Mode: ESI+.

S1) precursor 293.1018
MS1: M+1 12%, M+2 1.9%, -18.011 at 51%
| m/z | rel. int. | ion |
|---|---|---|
| 139.039 | 999 | C7H7O3+ |
| 149.060 | 246 | C9H9O2+ |
| 123.044 | 213 | C7H7O2+ |
| 275.091 | 210 | C15H15O5+ (loss of H2O) |
| 153.054 | 112 | C8H9O3+ |
| 131.049 | 78 | C9H7O+ |
| 293.102 | 73 | C15H17O6+ precursor |
| 127.039 | 51 | C6H7O3+ |
Annotation?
[M+H]+ of C15H16O6; a weak lead is Oc1cc(O)c(CC(O)Cc2ccc(O)c(O)c2)c(O)c1 or something close to it. Class: Linear 1,3-diarylpropanoids. RT = 361 s Collision energy 30.
Candidates for C15H16O6 [M+H]+, with the chance of each: Oc1cc(O)c(CC(O)Cc2ccc(O)c(O)c2)c(O)c1 (0.39) | Oc1cc(O)c(CCC(O)c2cccc(O)c2O)c(O)c1 (0.05) | Oc1cc(O)cc(CC(O)Cc2c(O)cc(O)cc2O)c1 (0.04) | none of these (0.52)

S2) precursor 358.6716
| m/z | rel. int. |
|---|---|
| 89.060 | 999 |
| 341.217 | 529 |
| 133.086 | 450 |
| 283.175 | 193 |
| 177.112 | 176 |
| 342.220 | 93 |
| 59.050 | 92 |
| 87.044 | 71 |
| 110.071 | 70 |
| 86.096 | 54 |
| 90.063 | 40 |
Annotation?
By mass alone: 110.071 C5H8N3+, 89.060 C4H9O2+, 87.044 C4H7O2+, 86.096 C5H12N+, 59.050 C3H7O+. Often a marker: 89.060 (polyethylene glycol unit); isomers are possible. The spectrum may be mixed. RT = 365 s Collision energy 30.

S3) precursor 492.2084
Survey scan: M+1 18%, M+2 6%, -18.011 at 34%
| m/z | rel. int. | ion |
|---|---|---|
| 120.081 | 999 | C8H10N+ |
| 116.070 | 693 | C5H10NO2+ |
| 377.145 | 654 | C17H21N4O6+ |
| 349.150 | 484 | C16H21N4O5+ |
| 87.044 | 364 | C4H7O2+ |
| 70.066 | 355 | C4H8N+ |
| 173.056 | 255 | C6H9N2O4+ |
| 331.141 | 254 |  |
| 263.140 | 247 | C14H19N2O3+ |
| 492.206 | 236 | C22H30N5O8+ precursor |
| 127.050 | 196 | C5H7N2O2+ |
| 145.061 | 185 | C5H9N2O3+ |
| 201.123 | 181 | C9H17N2O3+ |
| 89.060 | 176 | C4H9O2+ |
| 275.102 | 166 | C14H15N2O4+ |
| 86.096 | 157 | C5H12N+ |
| 177.102 | 145 | C10H13N2O+ |
| 132.081 | 120 | C9H10N+ |
| 103.039 | 116 | C4H7O3+ |
| 265.085 | 116 |  |
| 230.076 | 113 | C8H12N3O5+ |
| 133.086 | 107 |  |
| 70.029 | 92 | C3H4NO+ |
| 274.118 | 87 | C14H16N3O3+ |
| 205.096 | 75 | C11H13N2O2+ |
| 120.044 | 70 | C7H6NO+ |
| 332.127 | 62 |  |
| 150.058 | 56 |  |
| 70.950 | 52 |  |
| 72.081 | 49 | C4H10N+ |
| 344.143 | 48 | C14H22N3O7+ |
| 445.135 | 47 |  |
| 113.060 | 44 | C6H9O2+ |
| 202.774 | 43 |  |
| 75.055 | 42 | C2H7N2O+ |
| 59.926 | 41 |  |
What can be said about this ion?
Ion formula probably C22H30N5O8+. RT = 361 s Collision energy 30.
Candidates for C22H29N5O8 [M+H]+, with the chance of each: NCC(=O)NC(CC(=O)O)C(=O)NCC(=O)NC(Cc1ccccc1)C(=O)N1CCCC1C(=O)O (0.22) | none of these (0.78)

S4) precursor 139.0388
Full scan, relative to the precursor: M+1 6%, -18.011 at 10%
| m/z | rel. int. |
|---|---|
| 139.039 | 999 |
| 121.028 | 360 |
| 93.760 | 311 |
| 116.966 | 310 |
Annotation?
Composition C7H7O3+; not identified further. Possibly formed in the source. RT = 352 s Collision energy 30.

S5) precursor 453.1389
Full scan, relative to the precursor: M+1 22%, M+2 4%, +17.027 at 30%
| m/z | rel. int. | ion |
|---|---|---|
| 139.039 | 999 | C7H7O3+ |
| 291.086 | 621 | C15H15O6+ |
| 123.044 | 526 | C7H7O2+ |
| 165.055 | 191 | C9H9O3+ |
| 147.044 | 158 | C9H7O2+ |
| 85.028 | 136 | C4H5O2+ |
| 163.039 | 49 | C9H7O3+ |
| 151.039 | 46 | C8H7O3+ |
| 86.096 | 45 |  |
| 207.065 | 45 | C11H11O4+ |
| 273.074 | 44 |  |
| 127.039 | 43 | C6H7O3+ |
What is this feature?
[M+H]+ of C21H24O11; a weak lead is Catechin 7-O-glucopyranoside, OCC1OC(Oc2cc(O)c3c(c2)OC(c2ccc(O)c(O)c2)C(O)C3)C(O)C(O)C1O or something close to it. Class: Flavonoids. RT = 343 s Collision energy 30.
Candidates for C21H24O11 [M+H]+, with the chance of each: Catechin 7-O-glucopyranoside, OCC1OC(Oc2cc(O)c3c(c2)OC(c2ccc(O)c(O)c2)C(O)C3)C(O)C(O)C1O (0.31) | Catechin-5-O-glucoside, OCC1OC(Oc2cc(O)cc3c2CC(O)C(c2ccc(O)c(O)c2)O3)C(O)C(O)C1O (0.17) | Catechin 4'-O-glucopyranoside, OCC1OC(Oc2ccc(C3Oc4cc(O)cc(O)c4CC3O)cc2O)C(O)C(O)C1O (0.07) | Catechin 3'-glucoside, OCC1OC(Oc2cc(C3Oc4cc(O)cc(O)c4CC3O)ccc2O)C(O)C(O)C1O (0.05) | none of these (0.40)

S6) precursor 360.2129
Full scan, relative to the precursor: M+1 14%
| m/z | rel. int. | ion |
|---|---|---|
| 86.097 | 999 | C5H12N+ |
| 247.129 | 275 | C10H19N2O5+ |
| 229.118 | 237 | C10H17N2O4+ |
| 72.081 | 218 | C4H10N+ |
| 360.213 | 216 | C16H30N3O6+ precursor |
| 201.123 | 196 | C9H17N2O3+ |
| 70.066 | 155 | C4H8N+ |
| 243.134 | 133 | C11H19N2O4+ |
| 231.170 | 80 | C11H23N2O3+ |
| 132.101 | 75 | C6H14NO2+ |
| 215.139 | 58 | C10H19N2O3+ |
| 102.055 | 49 | C4H8NO2+ |
| 84.044 | 43 | C4H6NO+ |
| 120.081 | 42 | C8H10N+ |
What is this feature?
[M+H]+ of C16H29N3O6; a weak lead is Leu-Asp-Ile, CCC(C)C(NC(=O)C(CC(=O)O)NC(=O)C(N)CC(C)C)C(=O)O or something close to it. RT = 350 s Collision energy 30.
Candidates for C16H29N3O6 [M+H]+, with the chance of each: Ile-Asp-Ile, CCC(C)C(N)C(=O)NC(CC(=O)O)C(=O)NC(C(=O)O)C(C)CC (0.13) | Leu-Asp-Ile, CCC(C)C(NC(=O)C(CC(=O)O)NC(=O)C(N)CC(C)C)C(=O)O (0.08) | Ile-Asp-Leu, CCC(C)C(N)C(=O)NC(CC(=O)O)C(=O)NC(CC(C)C)C(=O)O (0.06) | Leu-Asp-Leu, CC(C)CC(N)C(=O)NC(CC(=O)O)C(=O)NC(CC(C)C)C(=O)O (0.06) | none of these (0.67)

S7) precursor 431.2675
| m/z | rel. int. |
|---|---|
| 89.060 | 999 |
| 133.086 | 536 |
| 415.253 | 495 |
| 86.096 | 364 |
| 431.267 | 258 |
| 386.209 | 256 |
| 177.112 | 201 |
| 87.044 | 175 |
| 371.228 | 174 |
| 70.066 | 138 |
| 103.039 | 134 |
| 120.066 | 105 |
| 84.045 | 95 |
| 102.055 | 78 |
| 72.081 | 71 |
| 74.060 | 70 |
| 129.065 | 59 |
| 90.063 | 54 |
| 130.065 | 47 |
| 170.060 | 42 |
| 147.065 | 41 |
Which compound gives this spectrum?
Ion formula probably C18H40NO10+. What was isolated is the M+1 isotope of that ion. RT = 353 s Collision energy 30.

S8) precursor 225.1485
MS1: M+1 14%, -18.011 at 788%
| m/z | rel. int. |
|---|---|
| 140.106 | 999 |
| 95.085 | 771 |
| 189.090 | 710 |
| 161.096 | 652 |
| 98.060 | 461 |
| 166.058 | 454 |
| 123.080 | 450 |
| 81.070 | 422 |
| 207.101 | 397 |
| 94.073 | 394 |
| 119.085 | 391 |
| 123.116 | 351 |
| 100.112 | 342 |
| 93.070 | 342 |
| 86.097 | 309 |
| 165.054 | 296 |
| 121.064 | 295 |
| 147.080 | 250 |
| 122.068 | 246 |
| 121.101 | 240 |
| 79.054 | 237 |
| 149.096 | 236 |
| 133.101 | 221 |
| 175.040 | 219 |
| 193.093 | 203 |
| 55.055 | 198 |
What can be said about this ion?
By mass alone: 149.096 C10H13O+, 123.116 C9H15+, 123.080 C8H11O+, 121.101 C9H13+, 119.085 C9H11+, 100.112 C6H14N+, 95.085 C7H11+, 93.070 C7H9+, 86.097 C5H12N+, 81.070 C6H9+, 79.054 C6H7+. Often a marker: 86.097 (leucine or isoleucine immonium); isomers are possible. RT = 360 s Collision energy 30.

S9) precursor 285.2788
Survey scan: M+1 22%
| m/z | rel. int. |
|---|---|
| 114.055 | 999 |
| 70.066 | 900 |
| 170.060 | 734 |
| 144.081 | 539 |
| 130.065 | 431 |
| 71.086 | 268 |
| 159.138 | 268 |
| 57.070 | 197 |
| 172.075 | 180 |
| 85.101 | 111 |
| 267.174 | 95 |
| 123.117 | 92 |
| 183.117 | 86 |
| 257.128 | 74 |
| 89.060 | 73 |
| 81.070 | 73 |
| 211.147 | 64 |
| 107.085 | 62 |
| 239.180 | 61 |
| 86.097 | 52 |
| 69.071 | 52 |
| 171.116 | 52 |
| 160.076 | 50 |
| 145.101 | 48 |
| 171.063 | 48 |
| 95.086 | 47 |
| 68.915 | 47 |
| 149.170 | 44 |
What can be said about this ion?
By mass alone: 159.138 C9H19O2+, 89.060 C4H9O2+, 85.101 C6H13+, 81.070 C6H9+, 71.086 C5H11+, 70.066 C4H8N+, 57.070 C4H9+. Often a marker: 70.066 (proline immonium); isomers are possible. RT = 369 s Collision energy 30.

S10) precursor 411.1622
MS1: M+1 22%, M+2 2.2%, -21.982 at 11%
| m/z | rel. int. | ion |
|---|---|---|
| 411.162 | 999 | C16H23N6O7+ precursor |
| 249.109 | 20 | C10H13N6O2+ |
| 103.039 | 17 | C4H7O3+ |
| 89.060 | 15 | C4H9O2+ |
| 87.044 | 11 | C4H7O2+ |
| 84.044 | 10 | C4H6NO+ |
| 133.085 | 6 |  |
| 128.848 | 6 |  |
| 218.013 | 5 |  |
| 85.028 | 5 | C4H5O2+ |
| 95.085 | 5 | C7H11+ |
| 84.080 | 5 | C5H10N+ |
What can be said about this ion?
Ion formula probably C16H23N6O7+. Another ion of the same compound would help confirm this. RT = 345 s Collision energy 30.

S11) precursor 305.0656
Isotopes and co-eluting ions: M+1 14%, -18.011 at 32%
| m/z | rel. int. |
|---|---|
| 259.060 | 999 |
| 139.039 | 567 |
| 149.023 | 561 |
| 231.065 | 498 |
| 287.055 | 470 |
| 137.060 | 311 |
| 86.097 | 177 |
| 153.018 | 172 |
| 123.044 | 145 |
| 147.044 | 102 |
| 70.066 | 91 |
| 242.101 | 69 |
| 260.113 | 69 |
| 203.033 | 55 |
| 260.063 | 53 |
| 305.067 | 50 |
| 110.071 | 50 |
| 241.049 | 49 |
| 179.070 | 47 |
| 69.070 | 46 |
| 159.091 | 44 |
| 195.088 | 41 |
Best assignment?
Mass differences fit H2O to 287.055, CH2O2 to 259.060, C2H2O3 to 231.065. By mass alone: 139.039 C7H7O3+, 123.044 C7H7O2+, 86.097 C5H12N+, 70.066 C4H8N+. Often a marker: 86.097 (leucine or isoleucine immonium); isomers are possible. RT = 333 s Collision energy 30.

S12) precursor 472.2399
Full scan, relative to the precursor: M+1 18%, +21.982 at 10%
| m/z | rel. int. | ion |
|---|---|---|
| 112.039 | 999 | C5H6NO2+ |
| 87.055 | 799 | C3H7N2O+ |
| 226.082 | 764 | C9H12N3O4+ |
| 357.177 | 673 | C15H25N4O6+ |
| 86.096 | 569 | C5H12N+ |
| 329.182 | 438 | C14H25N4O5+ |
| 244.093 | 407 | C9H14N3O5+ |
| 116.071 | 200 | C5H10NO2+ |
| 70.066 | 151 | C4H8N+ |
| 184.071 | 141 | C7H10N3O3+ |
| 200.139 | 107 | C9H18N3O2+ |
| 68.935 | 101 |  |
| 103.039 | 98 | C4H7O3+ |
| 130.050 | 96 | C5H8NO3+ |
| 187.107 | 91 | C8H15N2O3+ |
| 102.055 | 89 | C4H8NO2+ |
| 330.184 | 80 |  |
| 133.085 | 74 |  |
| 89.060 | 71 |  |
| 60.045 | 67 | C2H6NO+ |
| 183.113 | 65 | C9H15N2O2+ |
| 227.085 | 49 |  |
| 229.154 | 45 | C11H21N2O3+ |
| 208.071 | 44 | C9H10N3O3+ |
| 84.044 | 43 | C4H6NO+ |
| 357.136 | 43 |  |
| 115.050 | 42 | C4H7N2O2+ |
Identity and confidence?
Ion formula probably C20H34N5O8+. RT = 361 s Collision energy 30.

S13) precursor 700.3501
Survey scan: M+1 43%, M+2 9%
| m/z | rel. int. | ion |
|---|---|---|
| 230.113 | 999 | C9H16N3O4+ |
| 70.065 | 496 | C4H8N+ |
| 86.096 | 365 | C5H12N+ |
| 259.092 | 271 | C10H15N2O6+ |
| 471.244 | 192 |  |
| 231.097 | 165 | C9H15N2O5+ |
| 700.351 | 148 | C30H50N7O12+ precursor |
| 213.087 | 110 | C9H13N2O4+ |
| 372.176 | 106 |  |
| 241.081 | 95 | C10H13N2O5+ |
| 72.081 | 74 | C4H10N+ |
| 133.060 | 65 | C4H9N2O3+ |
| 102.055 | 59 | C4H8NO2+ |
| 84.044 | 54 | C4H6NO+ |
| 354.165 | 44 |  |
| 329.181 | 42 |  |
Annotation?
[M+H]+ of C30H49N7O12; a weak lead is CCC(C)C(NC(=O)C(CCC(=O)O)NC(=O)C(N)CCC(=O)O)C(=O)NC(C(=O)N1CCCC1C(=O)NC(CC(N)=O)C(=O)O)C(C)C or something close to it. Class: Carboxylic acids and derivatives. RT = 330 s Collision energy 30.
Candidates for C30H49N7O12 [M+H]+, with the chance of each: CCC(C)C(NC(=O)C(CCC(=O)O)NC(=O)C(N)CCC(=O)O)C(=O)NC(C(=O)N1CCCC1C(=O)NC(CC(N)=O)C(=O)O)C(C)C (0.54) | none of these (0.46)

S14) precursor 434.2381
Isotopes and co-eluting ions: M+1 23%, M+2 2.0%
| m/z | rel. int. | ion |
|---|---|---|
| 120.081 | 999 | C8H10N+ |
| 434.238 | 905 | C21H32N5O5+ precursor |
| 227.127 | 685 | C12H19O4+ |
| 86.096 | 565 | C5H12N+ |
| 116.070 | 543 | C5H10NO2+ |
| 89.060 | 439 |  |
| 417.260 | 403 |  |
| 70.066 | 339 | C4H8N+ |
| 84.081 | 308 | C5H10N+ |
| 209.117 | 224 | C12H17O3+ |
| 386.822 | 186 |  |
| 188.071 | 171 | C11H10NO2+ |
| 129.102 | 166 | C6H13N2O+ |
| 220.967 | 151 |  |
| 156.820 | 150 |  |
| 277.743 | 143 |  |
Annotation?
Ion formula probably C21H32N5O5+. Another ion of the same compound would help confirm this. RT = 345 s Collision energy 30.

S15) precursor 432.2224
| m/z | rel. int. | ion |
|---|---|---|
| 89.060 | 999 | C4H9O2+ |
| 133.086 | 564 |  |
| 415.253 | 360 |  |
| 371.227 | 262 |  |
| 177.112 | 158 | C8H17O4+ |
| 227.127 | 70 | C12H19O4+ |
| 87.044 | 68 | C4H7O2+ |
Which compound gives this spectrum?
Ion formula probably C20H34NO9+. The call may need more than this one scan. The spectrum may be mixed. RT = 350 s Collision energy 30.

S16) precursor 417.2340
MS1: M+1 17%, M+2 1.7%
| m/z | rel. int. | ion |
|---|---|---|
| 72.081 | 999 | C4H10N+ |
| 86.096 | 549 | C5H12N+ |
| 187.071 | 289 | C7H11N2O4+ |
| 286.139 | 264 | C12H20N3O5+ |
| 103.039 | 214 | C4H7O3+ |
| 132.102 | 211 | C6H14NO2+ |
| 372.231 | 161 |  |
| 89.060 | 159 | C4H9O2+ |
| 169.061 | 153 | C7H9N2O3+ |
| 240.134 | 138 | C11H18N3O3+ |
| 417.240 | 127 |  |
| 231.170 | 102 | C11H23N2O3+ |
| 133.085 | 94 |  |
| 70.066 | 75 | C4H8N+ |
| 104.042 | 68 |  |
| 129.102 | 66 | C6H13N2O+ |
| 268.128 | 64 | C12H18N3O4+ |
| 84.045 | 62 | C4H6NO+ |
| 233.149 | 61 | C10H21N2O4+ |
| 55.055 | 54 | C4H7+ |
| 185.128 | 53 | C9H17N2O2+ |
| 382.179 | 51 |  |
| 157.134 | 50 | C8H17N2O+ |
| 159.076 | 47 | C6H11N2O3+ |
| 141.066 | 44 | C6H9N2O2+ |
| 134.089 | 42 |  |
| 258.145 | 41 | C11H20N3O4+ |
| 90.063 | 41 |  |
What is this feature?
Ion formula probably C18H33N4O7+. RT = 345 s Collision energy 30.

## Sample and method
Instrument: Thermo Scientific Q Exactive Plus
MassIVE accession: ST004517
